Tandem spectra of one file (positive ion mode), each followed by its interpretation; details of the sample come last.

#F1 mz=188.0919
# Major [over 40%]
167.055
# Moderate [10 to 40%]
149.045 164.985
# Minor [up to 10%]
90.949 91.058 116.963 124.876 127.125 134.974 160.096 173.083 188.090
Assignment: Reads as siloxane background ion. RT 9.8 min.

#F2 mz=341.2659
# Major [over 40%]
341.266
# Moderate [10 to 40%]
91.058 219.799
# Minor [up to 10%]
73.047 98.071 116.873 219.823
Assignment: Composition C18H38NaO4+; not identified further. Another ion of the same compound would help confirm this. RT 5.8 min.

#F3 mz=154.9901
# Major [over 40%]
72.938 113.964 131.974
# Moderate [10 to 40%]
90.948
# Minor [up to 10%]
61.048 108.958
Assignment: Reads as inorganic or metal-containing ion. RT 5.9 min.

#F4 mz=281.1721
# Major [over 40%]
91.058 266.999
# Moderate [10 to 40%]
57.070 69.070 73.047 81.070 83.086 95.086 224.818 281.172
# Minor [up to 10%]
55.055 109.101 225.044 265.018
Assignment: Ion formula probably C14H26NaO4+. Much of the strong signal is not assigned to this ion. RT 5.1 min.

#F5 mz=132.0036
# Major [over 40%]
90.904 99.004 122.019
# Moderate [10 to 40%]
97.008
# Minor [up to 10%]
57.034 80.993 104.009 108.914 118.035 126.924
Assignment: Likely magnesium adduct ion: MgC4H5O2Na+. RT 8.3 min.

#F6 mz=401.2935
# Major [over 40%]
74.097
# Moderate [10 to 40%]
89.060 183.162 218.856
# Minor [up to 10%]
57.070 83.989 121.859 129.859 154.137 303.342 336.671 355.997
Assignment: By mass alone: 89.060 C4H9O2+, 74.097 C4H12N+. Possible markers: 89.060 (polyethylene glycol unit). No confident formula. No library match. RT 6.2 min.

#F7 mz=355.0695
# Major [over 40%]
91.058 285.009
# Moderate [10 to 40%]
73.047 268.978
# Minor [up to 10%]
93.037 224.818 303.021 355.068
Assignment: Reads as siloxane background ion. RT 5.6 min.

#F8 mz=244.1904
# Major [over 40%]
180.174 [C12H22N+] 226.179
# Moderate [10 to 40%]
55.055 [C4H7+] 57.070 [C4H9+] 81.070 [C6H9+] 83.086 [C6H11+] 95.086 [C7H11+] 107.086 [C8H11+] 163.148 [C12H19+] 181.159 [C12H21O+] 224.808
# Minor [up to 10%]
97.101 [C7H13+] 100.076 [C5H10NO+] 181.112
Assignment: Likely formula C13H25NO3 ([M+H]+, ion C13H26NO3+). Likely class: Fatty Acyls. RT 3.6 min.
Candidates for C13H25NO3 [M+H]+, with the chance of each: 13-amino-13-oxotridecanoic acid, NC(=O)CCCCCCCCCCCC(=O)O (in silico), p=21%; none of these, p=79%

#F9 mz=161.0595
# Major [over 40%]
133.065 [C9H9O+]
# Moderate [10 to 40%]
161.060 [precursor]
# Minor [up to 10%]
79.055 [C6H7+] 88.022 105.069 [C8H9+] 118.041 133.101
Assignment: Likely formula C10H10O3 ([M+H-H2O]+, ion C10H9O2+). RT 6.0 min.
Candidates for C10H10O3 [M+H-H2O]+, with the chance of each: 3-Methoxycinnamic acid, COc1cccc(C=CC(=O)O)c1, p=10%; none of these, p=90%

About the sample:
Mass spectrometer: Q Exactive HF
Study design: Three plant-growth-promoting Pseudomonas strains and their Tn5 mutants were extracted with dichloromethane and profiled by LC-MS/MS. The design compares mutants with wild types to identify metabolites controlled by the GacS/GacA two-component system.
Run details: run type: blank
Title: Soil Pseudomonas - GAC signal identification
